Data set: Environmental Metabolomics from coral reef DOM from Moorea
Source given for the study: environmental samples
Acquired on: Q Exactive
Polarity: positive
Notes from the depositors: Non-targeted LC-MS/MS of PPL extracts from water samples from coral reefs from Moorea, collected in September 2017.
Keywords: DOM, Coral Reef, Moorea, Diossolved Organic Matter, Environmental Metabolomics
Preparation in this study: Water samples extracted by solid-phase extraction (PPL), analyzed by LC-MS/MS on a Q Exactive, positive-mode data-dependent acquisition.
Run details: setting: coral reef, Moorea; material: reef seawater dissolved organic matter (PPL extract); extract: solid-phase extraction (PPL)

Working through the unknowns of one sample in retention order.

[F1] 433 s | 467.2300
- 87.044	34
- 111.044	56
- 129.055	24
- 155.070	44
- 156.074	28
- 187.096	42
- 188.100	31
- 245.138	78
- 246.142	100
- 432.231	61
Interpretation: C20H36NO11+; most likely C20H32O11 as [M+NH4]+. No structure assigned. What was isolated is the M+1 isotope of that ion. Confidence 0.81.

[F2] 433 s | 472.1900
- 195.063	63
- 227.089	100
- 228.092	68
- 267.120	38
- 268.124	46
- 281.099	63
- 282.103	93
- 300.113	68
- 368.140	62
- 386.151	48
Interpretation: Unknown.

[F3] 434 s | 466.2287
- 87.044	26 [C4H7O2+]
- 111.044	46 [C6H7O2+]
- 129.055	16 [C6H9O3+]
- 155.070	49 [C8H11O3+]
- 169.086	17 [C9H13O3+]
- 173.081	17 [C8H13O4+]
- 187.097	42 [C9H15O4+]
- 245.138	100 [C12H21O5+]
- 373.186	15 [C18H29O8+ loss of C2H7NO3]
- 431.228	37
Interpretation: Tentative composition C20H36NO11+. Confidence 0.68.
Structure candidates for C20H32O11 [M+NH4]+, most likely first: CC(O)CC(=O)OC(C)CC(=O)OC(C)CC(=O)OC(C)CC(=O)OC(C)CC(=O)O, p=0.36; other, p=0.64

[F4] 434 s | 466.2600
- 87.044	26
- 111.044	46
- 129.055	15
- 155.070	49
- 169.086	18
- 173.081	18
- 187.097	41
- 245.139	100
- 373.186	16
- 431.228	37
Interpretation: By mass alone: 173.081 C8H13O4+, 169.086 C9H13O3+, 155.070 C8H11O3+, 129.055 C6H9O3+, 111.044 C6H7O2+, 87.044 C4H7O2+. Candidate ion formulas, none certain: C28H36NO5+ (78% of fragment height).

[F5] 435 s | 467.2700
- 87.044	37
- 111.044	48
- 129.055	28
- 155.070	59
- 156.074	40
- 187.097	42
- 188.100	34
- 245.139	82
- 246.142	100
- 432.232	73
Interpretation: Mass differences fit H2O + NH3 to 432.232. By mass alone: 155.070 C8H11O3+, 129.055 C6H9O3+, 111.044 C6H7O2+, 87.044 C4H7O2+.

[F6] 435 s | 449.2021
- 87.044	79 [C4H7O2+]
- 109.065	19 [C7H9O+]
- 111.044	32 [C6H7O2+]
- 119.086	21 [C9H11+]
- 155.071	100 [C8H11O3+]
- 173.081	30 [C8H13O4+]
- 187.097	19 [C9H15O4+]
- 245.138	25 [C12H21O5+]
- 259.118	22 [C12H19O6+]
- 431.216	22
Interpretation: C20H33O11+; most likely C20H32O11 as [M+H]+. No structure assigned. This scan alone may not settle the call. Confidence 0.89.
Structure candidates for C20H32O11 [M+H]+, most likely first: CC(O)CC(=O)OC(C)CC(=O)OC(C)CC(=O)OC(C)CC(=O)OC(C)CC(=O)O, p=0.24; other, p=0.76

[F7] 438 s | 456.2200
- 99.044	58 [C5H7O2+]
- 101.060	69 [C5H9O2+]
- 155.107	60 [C9H15O2+]
- 329.138	65 [C19H21O5+]
- 343.154	74
- 347.149	59 [C19H23O6+]
- 361.165	95 [C20H25O6+ loss of H10NNaO3]
- 389.159	78
- 407.173	100
- 421.187	88
Interpretation: Tentative composition C20H35NNaO9+. Another ion of the same compound would help confirm this. Confidence 0.54.

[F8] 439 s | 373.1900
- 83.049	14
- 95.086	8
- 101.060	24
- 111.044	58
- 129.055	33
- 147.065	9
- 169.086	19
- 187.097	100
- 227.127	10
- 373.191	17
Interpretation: The ion at 187.097 would be the monomer if this is a proton-bound dimer. By mass alone: 169.086 C9H13O3+, 147.065 C6H11O4+, 129.055 C6H9O3+, 111.044 C6H7O2+, 101.060 C5H9O2+, 95.086 C7H11+, 83.049 C5H7O+. Candidate ion formulas, none certain: C16H29N4O4S+ (100% of fragment height).

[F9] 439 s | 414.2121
- 287.128	9 [C17H19O4+]
- 301.143	12 [C18H21O4+]
- 316.191	100 [C19H26NO3+ loss of CH6O5]
- 319.154	17 [C18H23O5+ loss of C2H9NO3]
- 329.138	9 [C19H21O5+ loss of CH11NO3]
- 334.201	15 [C19H28NO4+ loss of CH4O4]
- 347.149	15 [C19H23O6+ loss of CH9NO2]
- 361.164	8 [C20H25O6+ loss of 2 H2O + NH3]
- 365.160	18 [C19H25O7+ loss of CH7NO]
- 379.176	20 [C20H27O7+ loss of H2O + NH3]
Interpretation: Tentative composition C20H32NO8+. Confidence 0.85.

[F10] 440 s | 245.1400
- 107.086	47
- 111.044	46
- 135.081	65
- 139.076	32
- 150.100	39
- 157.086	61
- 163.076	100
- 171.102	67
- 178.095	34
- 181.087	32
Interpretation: By mass alone: 171.102 C9H15O3+, 157.086 C8H13O3+, 139.076 C8H11O2+, 111.044 C6H7O2+, 107.086 C8H11+.

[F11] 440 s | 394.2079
- 101.060	100 [C5H9O2+]
- 111.044	23 [C6H7O2+]
- 115.076	12 [C6H11O2+]
- 129.055	11 [C6H9O3+]
- 143.070	10 [C7H11O3+]
- 155.071	11 [C8H11O3+]
- 185.081	11 [C9H13O4+]
- 217.107	20 [C10H17O5+]
- 359.182	23
- 377.159	17
Interpretation: C17H32NO9+; most likely C17H28O9 as [M+NH4]+. No structure assigned. This scan alone may not settle the call. Confidence 0.83.

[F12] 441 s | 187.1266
- 83.086	21 [C6H11+]
- 88.022	100 [C3H6NS+ loss of C6H13N]
- 95.086	2
- 105.048	4
- 109.101	4 [C8H13+ loss of CH6N2S]
- 131.086	2
- 142.069	5 [C7H12NS+ loss of C2H7N]
- 145.101	2
- 159.117	2
- 187.127	50 [precursor]
Interpretation: [M+H]+ of C9H18N2S, probably 3-cyclohexyl-1,1-dimethylthiourea, CN(C)C(=S)NC1CCCCC1. Confidence 0.75.
Structure candidates for C9H18N2S [M+H]+, most likely first: 3-cyclohexyl-1,1-dimethylthiourea, CN(C)C(=S)NC1CCCCC1, p=0.75; other, p=0.25

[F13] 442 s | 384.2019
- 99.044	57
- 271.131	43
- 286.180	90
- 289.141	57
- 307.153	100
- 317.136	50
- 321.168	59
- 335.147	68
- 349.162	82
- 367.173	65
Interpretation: The ion is C19H30NO7+. This scan alone may not settle the call.

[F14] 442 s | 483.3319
- 81.070	45 [C6H9+]
- 107.086	21 [C8H11+]
- 283.169	21
- 301.180	22
- 319.190	53
- 411.290	27 [C27H39O3+ loss of H8O4]
- 429.301	42 [C27H41O4+ loss of 3 H2O]
- 447.308	100
- 465.322	52 [C27H45O6+ loss of H2O]
- 483.337	49 [precursor]
Interpretation: C27H47O7+; most likely C27H46O7 as [M+H]+. No structure assigned. Confidence 0.96.

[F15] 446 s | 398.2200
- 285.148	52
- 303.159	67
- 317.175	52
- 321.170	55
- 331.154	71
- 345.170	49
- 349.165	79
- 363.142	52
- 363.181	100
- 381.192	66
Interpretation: Not annotated.

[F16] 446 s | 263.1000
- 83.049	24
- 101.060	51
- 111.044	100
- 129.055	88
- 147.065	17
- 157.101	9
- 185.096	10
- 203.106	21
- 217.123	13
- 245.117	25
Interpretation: By mass alone: 147.065 C6H11O4+, 129.055 C6H9O3+, 111.044 C6H7O2+, 101.060 C5H9O2+, 83.049 C5H7O+.

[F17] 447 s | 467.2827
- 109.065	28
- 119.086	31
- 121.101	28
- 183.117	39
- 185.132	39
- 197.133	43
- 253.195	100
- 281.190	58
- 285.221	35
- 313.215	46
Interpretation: By mass alone: 121.101 C9H13+, 119.086 C9H11+, 109.065 C7H9O+.

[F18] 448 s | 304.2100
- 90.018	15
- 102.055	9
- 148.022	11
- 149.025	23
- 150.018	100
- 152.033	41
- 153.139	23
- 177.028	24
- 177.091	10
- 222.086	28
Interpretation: By mass alone: 153.139 C9H17N2+, 102.055 C4H8NO2+.

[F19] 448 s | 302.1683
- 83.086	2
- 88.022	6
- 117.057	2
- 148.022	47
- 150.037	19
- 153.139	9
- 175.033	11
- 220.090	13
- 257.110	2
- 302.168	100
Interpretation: Candidate ion formulas, none certain: C17H24N3S+ (100% of fragment height). The first would be C17H23N3S as [M+H]+. Under C17H24N3S+: main product ions: 220.090 C11H14N3S+, 175.033 C9H7N2S+, 153.139 C9H17N2+, 150.037 C8H8NS+, 148.022 C8H6NS+, 88.022 C3H6NS+.

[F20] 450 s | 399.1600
- 127.037	2 [C4H8NaO3+]
- 195.063	8 [C8H12NaO4+]
- 199.181	3
- 200.184	5
- 201.187	3
- 209.079	32 [C9H14NaO4+]
- 213.073	28 [C8H14NaO5+]
- 295.115	38 [C13H20NaO6+]
- 299.110	15 [C12H20NaO7+]
- 399.163	100 [precursor]
Interpretation: Tentative composition C17H28NaO9+. Confidence 0.79.

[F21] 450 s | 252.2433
- 83.086	2 [C6H11+]
- 88.022	21
- 88.087	1
- 117.055	1
- 125.107	17 [C7H13N2+]
- 153.139	1 [C9H17N2+ loss of C6H13N]
- 170.165	2 [C9H20N3+ loss of C6H10]
- 207.186	4 [C13H23N2+ loss of C2H7N]
- 252.244	100 [precursor]
Interpretation: C15H30N3+; most likely C15H29N3 as [M+H]+. No structure assigned. Confidence 0.89.
Structure candidates for C15H29N3 [M+H]+, most likely first: 2,3-dicyclohexyl-1,1-dimethylguanidine, CN(C)C(=NC1CCCCC1)NC1CCCCC1, p=0.51; other, p=0.49

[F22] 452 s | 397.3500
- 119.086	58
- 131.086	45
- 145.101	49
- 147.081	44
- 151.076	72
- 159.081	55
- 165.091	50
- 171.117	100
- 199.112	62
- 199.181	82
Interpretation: The ion at 199.181 would be the monomer if this is a proton-bound dimer. By mass alone: 171.117 C13H15+, 165.091 C10H13O2+, 151.076 C9H11O2+, 145.101 C11H13+, 131.086 C10H11+, 119.086 C9H11+.

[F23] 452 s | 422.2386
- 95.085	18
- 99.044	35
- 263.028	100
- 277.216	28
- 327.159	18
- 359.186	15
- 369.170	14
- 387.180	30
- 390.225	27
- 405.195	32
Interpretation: The ion is C19H36NO9+. This scan alone may not settle the call.

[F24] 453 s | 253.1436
- 81.070	4 [C6H9+]
- 95.086	6 [C7H11+]
- 109.065	4
- 125.060	12 [C7H9O2+]
- 137.060	100 [C8H9O2+]
- 175.112	17 [C12H15O+ loss of C2H6O3]
- 193.122	4 [C12H17O2+ loss of C2H4O2]
- 203.107	13 [C13H15O2+ loss of CH6O2]
- 221.117	27 [C13H17O3+ loss of CH4O]
- 239.128	9 [C13H19O4+ loss of CH2]
Interpretation: C14H21O4+; most likely C14H20O4 as [M+H]+. No structure assigned. Confidence 0.72.

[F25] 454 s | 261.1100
- 106.086	12
- 115.039	10 [C5H7O3+]
- 133.101	11 [C10H13+]
- 157.101	8 [C12H13+]
- 173.096	7 [C12H13O+ loss of CH5NaO3]
- 179.107	9 [C11H15O2+ loss of C2H3NaO2]
- 201.091	8 [C13H13O2+ loss of H5NaO2]
- 201.128	7
- 243.101	6
- 261.110	100 [precursor]
Interpretation: C13H18NaO4+; most likely C13H18O4 as [M+Na]+. No structure assigned. Confidence 0.86.

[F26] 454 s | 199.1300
- 83.086	14 [C6H11+]
- 100.076	100
- 107.086	36 [C8H11+ loss of C3H8O3]
- 109.065	10 [C7H9O+ loss of C4H10O2]
- 117.102	8
- 121.101	39 [C9H13+ loss of C2H6O3]
- 149.096	33 [C10H13O+ loss of CH6O2]
- 157.101	7
- 167.107	10 [C10H15O2+ loss of CH4O]
- 181.122	9 [C11H17O2+ loss of H2O]
Interpretation: The ion is C11H19O3+. Confidence 0.91.

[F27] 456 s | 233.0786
- 131.085	5 [C10H11+]
- 145.101	5
- 157.065	3 [C11H9O+ loss of H5NaO3]
- 159.081	3 [C11H11O+ loss of H3NaO3]
- 159.117	6
- 173.096	6
- 173.132	4
- 187.112	4
- 215.107	9
- 233.079	100 [precursor]
Interpretation: C11H14NaO4+; most likely C11H14O4 as [M+Na]+. No structure assigned. This scan alone may not settle the call. Confidence 0.75.

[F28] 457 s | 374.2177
- 111.044	32 [C6H7O2+]
- 115.075	11 [C6H11O2+]
- 128.107	28 [C7H14NO+]
- 129.055	12 [C6H9O3+]
- 143.070	12 [C7H11O3+]
- 156.102	40 [C8H14NO2+]
- 161.081	7 [C7H13O4+]
- 169.086	6 [C9H13O3+]
- 201.112	100 [C10H17O4+]
- 214.144	8 [C11H20NO3+]
Interpretation: Tentative composition C18H32NO7+. Confidence 0.84.

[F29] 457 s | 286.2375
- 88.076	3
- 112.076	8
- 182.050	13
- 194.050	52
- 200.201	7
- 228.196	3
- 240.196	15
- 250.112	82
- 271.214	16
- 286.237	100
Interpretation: Tentative composition C16H32NO3+. This scan alone may not settle the call. Much of the strong signal is not assigned to this ion.

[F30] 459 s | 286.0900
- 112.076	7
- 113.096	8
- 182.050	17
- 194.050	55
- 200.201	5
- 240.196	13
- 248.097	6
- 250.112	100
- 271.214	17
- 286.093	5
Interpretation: Mass differences fit HCl to 250.112. By mass alone: 112.076 C6H10NO+.

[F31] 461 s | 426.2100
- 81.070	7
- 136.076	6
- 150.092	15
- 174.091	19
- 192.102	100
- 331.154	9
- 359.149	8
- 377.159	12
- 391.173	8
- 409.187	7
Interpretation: By mass alone: 150.092 C9H12NO+, 136.076 C8H10NO+, 81.070 C6H9+. Candidate ion formulas, none certain: C19H33NNaO8+ (78% of fragment height).

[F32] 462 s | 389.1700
- 81.070	9 [C6H9+]
- 99.044	19 [C5H7O2+]
- 227.120	16
- 255.113	83 [C15H15N2O2+]
- 283.108	49 [C16H15N2O3+]
- 287.139	100 [C16H19N2O3+]
- 315.133	27
- 329.148	40
- 357.140	17
- 361.176	45 [C19H25N2O5+ loss of CO]
Interpretation: C20H25N2O6+; most likely C20H24N2O6 as [M+H]+. No structure assigned. Confidence 0.88.

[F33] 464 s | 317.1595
- 95.086	24 [C7H11+]
- 97.065	25 [C6H9O+]
- 99.044	38 [C5H7O2+]
- 141.055	97 [C7H9O3+]
- 157.101	23 [C12H13+]
- 159.065	33 [C7H11O4+]
- 187.060	87 [C8H11O5+]
- 243.122	100
- 257.136	27
- 299.164	23
Interpretation: C15H25O7+; most likely C15H24O7 as [M+H]+. No structure assigned. This scan alone may not settle the call. Confidence 0.84.

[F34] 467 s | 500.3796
- 115.076	11 [C6H11O2+]
- 117.091	100 [C6H13O2+]
- 126.022	19
- 175.133	38 [C9H19O3+]
- 192.139	9 [C12H18NO+]
- 201.164	8 [C15H21+]
- 233.175	14 [C12H25O4+]
- 309.168	30
- 447.347	12
- 464.284	34
Interpretation: [M+NH4]+ of C24H50O9; probably PPG (8), CC(O)COC(C)COC(C)COC(C)COC(C)COC(C)COC(C)COC(C)CO or a near isomer. Confidence 0.79.
Structure candidates for C24H50O9 [M+NH4]+, most likely first: PPG (8), CC(O)COC(C)COC(C)COC(C)COC(C)COC(C)COC(C)COC(C)CO, p=0.20; other, p=0.80
